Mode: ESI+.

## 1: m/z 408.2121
84.0445 | 13 "C4H6NO+"; 86.0965 | 91 "C5H12N+"; 102.0549 | 11 "C4H8NO2+"; 120.0808 | 100 "C8H10N+"; 121.0842 | 3;
129.0659 | 3; 132.1019 | 70 "C6H14NO2+"; 166.0862 | 8 "C9H12NO2+"; 186.0913 | 16 "C12H12NO+"; 197.1284 | 5 "C10H17N2O2+";
204.1019 | 7 "C12H14NO2+"; 215.1391 | 9 "C10H19N2O3+"; 231.1128 | 54 "C13H15N2O2+"; 232.1166 | 4; 249.1232 | 41 "C13H17N2O3+";
259.1075 | 9 "C14H15N2O3+"; 277.1176 | 6 "C14H17N2O4+"; 279.1698 | 6 "C15H23N2O3+"
Annotation: Tentatively Glu-Ile-Phe, CCC(C)C(NC(=O)C(N)CCC(=O)O)C(=O)NC(Cc1ccccc1)C(=O)O or a related isomer (C20H29N3O6, [M+H]+). (p = 0.52). RT = 176 s.
Ranked candidates for C20H29N3O6 [M+H]+: Glu-Phe-Ile, CCC(C)C(NC(=O)C(Cc1ccccc1)NC(=O)C(N)CCC(=O)O)C(=O)O 0.10 | Glu-Ile-Phe, CCC(C)C(NC(=O)C(N)CCC(=O)O)C(=O)NC(Cc1ccccc1)C(=O)O 0.07 | none of these 0.83

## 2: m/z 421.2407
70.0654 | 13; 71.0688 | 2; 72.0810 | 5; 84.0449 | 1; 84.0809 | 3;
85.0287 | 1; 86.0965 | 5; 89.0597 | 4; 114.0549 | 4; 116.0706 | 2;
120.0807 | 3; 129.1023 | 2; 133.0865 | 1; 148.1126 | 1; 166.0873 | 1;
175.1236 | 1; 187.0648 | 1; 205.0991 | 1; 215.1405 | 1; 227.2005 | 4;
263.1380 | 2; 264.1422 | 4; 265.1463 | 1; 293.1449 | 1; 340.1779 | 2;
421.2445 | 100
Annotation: Low-mass fragments fit 129.1023 C6H13N2O+, 120.0807 C8H10N+, 116.0706 C5H10NO2+, 114.0549 C5H8NO2+, 89.0597 C4H9O2+, 86.0965 C5H12N+, 85.0287 C4H5O2+, 84.0809 C5H10N+, 84.0449 C4H6NO+, 72.0810 C4H10N+, 70.0654 C4H8N+. Often a marker: 120.0807 (phenylalanine immonium), 89.0597 (polyethylene glycol unit), 86.0965 (leucine or isoleucine immonium); isomers are possible. RT = 177 s

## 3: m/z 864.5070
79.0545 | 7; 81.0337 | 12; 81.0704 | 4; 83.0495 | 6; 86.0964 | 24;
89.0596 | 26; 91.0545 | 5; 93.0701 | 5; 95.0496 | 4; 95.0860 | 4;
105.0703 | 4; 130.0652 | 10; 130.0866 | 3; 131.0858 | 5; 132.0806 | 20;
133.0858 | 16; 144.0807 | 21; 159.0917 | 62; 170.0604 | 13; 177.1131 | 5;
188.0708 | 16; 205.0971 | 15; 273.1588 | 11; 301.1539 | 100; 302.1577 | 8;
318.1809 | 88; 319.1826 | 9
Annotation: Low-mass fragments fit 159.0917 C10H11N2+, 144.0807 C10H10N+, 132.0806 C9H10N+, 130.0652 C9H8N+, 91.0545 C7H7+, 89.0596 C4H9O2+, 86.0964 C5H12N+, 83.0495 C5H7O+, 81.0337 C5H5O+, 79.0545 C6H7+. Often a marker: 159.0917 (tryptophan immonium), 89.0596 (polyethylene glycol unit), 86.0964 (leucine or isoleucine immonium); isomers are possible. RT = 177 s

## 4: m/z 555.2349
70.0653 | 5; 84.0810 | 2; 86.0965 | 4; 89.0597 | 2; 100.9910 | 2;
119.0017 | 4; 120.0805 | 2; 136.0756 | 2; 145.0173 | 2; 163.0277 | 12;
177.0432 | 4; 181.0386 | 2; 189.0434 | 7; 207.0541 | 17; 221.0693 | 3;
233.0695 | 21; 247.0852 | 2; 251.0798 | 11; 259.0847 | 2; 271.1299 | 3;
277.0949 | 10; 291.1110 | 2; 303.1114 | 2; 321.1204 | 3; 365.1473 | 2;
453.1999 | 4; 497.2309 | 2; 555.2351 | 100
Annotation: Low-mass fragments fit 136.0756 C8H10NO+, 120.0805 C8H10N+, 89.0597 C4H9O2+, 86.0965 C5H12N+, 84.0810 C5H10N+, 70.0653 C4H8N+. Often a marker: 86.0965 (leucine or isoleucine immonium), 70.0653 (proline immonium); isomers are possible. RT = 171 s

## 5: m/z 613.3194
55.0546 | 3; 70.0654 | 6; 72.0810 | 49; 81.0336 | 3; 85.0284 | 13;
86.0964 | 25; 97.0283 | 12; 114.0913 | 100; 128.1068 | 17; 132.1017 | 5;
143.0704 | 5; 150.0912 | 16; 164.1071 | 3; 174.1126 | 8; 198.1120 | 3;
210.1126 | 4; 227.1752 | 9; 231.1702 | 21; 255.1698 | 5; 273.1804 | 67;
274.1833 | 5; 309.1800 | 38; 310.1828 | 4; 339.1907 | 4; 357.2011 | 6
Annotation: Low-mass fragments fit 174.1126 C8H16NO3+, 150.0912 C9H12NO+, 128.1068 C7H14NO+, 114.0913 C6H12NO+, 97.0283 C5H5O2+, 86.0964 C5H12N+, 85.0284 C4H5O2+, 72.0810 C4H10N+, 70.0654 C4H8N+. Often a marker: 86.0964 (leucine or isoleucine immonium); isomers are possible. RT = 172 s

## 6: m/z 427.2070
70.0654 | 25 "C4H8N+"; 72.0810 | 7 "C4H10N+"; 84.0808 | 3; 85.0286 | 4; 86.0965 | 7 "C5H12N+";
87.0441 | 6 "C4H7O2+"; 89.0597 | 9 "C4H9O2+"; 105.0698 | 5 "C8H9+"; 116.0706 | 3; 118.0864 | 3;
120.0808 | 55 "C8H10N+"; 133.0859 | 4; 134.0965 | 13 "C9H12N+"; 136.0757 | 7 "C8H10NO+"; 144.0809 | 9 "C10H10N+";
160.0972 | 3; 162.0914 | 100 "C10H12NO+"; 163.0948 | 5; 169.1337 | 4; 198.0915 | 4;
233.1285 | 7 "C13H17N2O2+"; 261.1595 | 5 "C15H21N2O2+"; 265.1544 | 17 "C14H21N2O3+"; 307.1646 | 39 "C16H23N2O4+"; 308.1686 | 3;
343.1654 | 11 "C19H23N2O4+"
Annotation: Ion C20H31N2O8+, likely [M+H]+ of C20H30N2O8; structure open. (p = 0.83). RT = 177 s.
Ranked candidates for C20H30N2O8 [M+H]+: CC(C)C(NC(=O)C(Cc1ccccc1)NC1OC(CO)C(O)C(O)C1O)C(=O)O (in silico) 0.16 | none of these 0.84

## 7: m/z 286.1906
69.0702 | 4 "C5H9+"; 70.0654 | 8 "C4H8N+"; 72.0810 | 5 "C4H10N+"; 74.0602 | 2 "C3H8NO+"; 84.0808 | 8 "C5H10N+";
86.0601 | 4 "C4H8NO+"; 86.0965 | 31 "C5H12N+"; 89.0597 | 7; 114.0913 | 5 "C6H12NO+"; 116.0705 | 2;
118.0649 | 3 "C8H8N+"; 120.0805 | 2 "C8H10N+"; 126.0914 | 3 "C7H12NO+"; 128.1068 | 4 "C7H14NO+"; 129.1021 | 2 "C6H13N2O+";
130.0651 | 5 "C9H8N+"; 133.0858 | 2; 142.1226 | 6 "C8H16NO+"; 145.0760 | 4 "C9H9N2+"; 193.0646 | 5;
213.1387 | 10 "C14H17N2+"; 219.0801 | 2; 230.1652 | 3 "C14H20N3+"; 240.1131 | 3; 244.9360 | 9;
251.2118 | 2; 262.9465 | 3; 286.1908 | 100 "precursor"
Annotation: Best ion formula, uncertain: C17H24N3O+. Another ion of the same compound would help confirm this. (p = 0.73). RT = 179 s

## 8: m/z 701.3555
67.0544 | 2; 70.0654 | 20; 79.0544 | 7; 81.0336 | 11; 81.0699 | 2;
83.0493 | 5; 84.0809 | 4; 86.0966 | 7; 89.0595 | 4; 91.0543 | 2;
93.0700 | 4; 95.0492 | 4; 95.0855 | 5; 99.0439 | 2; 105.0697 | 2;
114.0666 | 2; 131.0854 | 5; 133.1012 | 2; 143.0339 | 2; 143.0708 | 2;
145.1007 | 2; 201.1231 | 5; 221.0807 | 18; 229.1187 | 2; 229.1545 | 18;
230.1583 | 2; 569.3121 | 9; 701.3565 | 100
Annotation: Candidate ion formulas, none certain: C42H48F3N2O4+ 0.83. The first would be C42H47F3N2O4 as [M+H]+. Assuming C42H48F3N2O4+: main product ions: 569.3121 C37H40F3N2+, 229.1545 C11H21N2O3+, 221.0807 C12H13O4+, 201.1231 C9H17N2O3+, 145.1007 C11H13+, 143.0708 C7H11O3+, 143.0339 C6H7O4+, 131.0854 C10H11+, 105.0697 C8H9+, 99.0439 C5H7O2+, 95.0855 C7H11+, 91.0543 C7H7+, 86.0966 C5H12N+, 84.0809 C5H10N+, 83.0493 C5H7O+, 81.0699 C6H9+, 81.0336 C5H5O+, 70.0654 C4H8N+, 67.0544 C5H7+. Losses from the precursor: C5H8O4 to 569.3121. RT = 173 s

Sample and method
Organism or sample type: Homo sapiens
Acquired on: Q Exactive
Study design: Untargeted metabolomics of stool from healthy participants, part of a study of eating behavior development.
Extract: ethanol-water (9:1)
Method: C18 RP-UHPLC, Q Exactive, positive mode
Material: stool
Clinical group: healthy
Project: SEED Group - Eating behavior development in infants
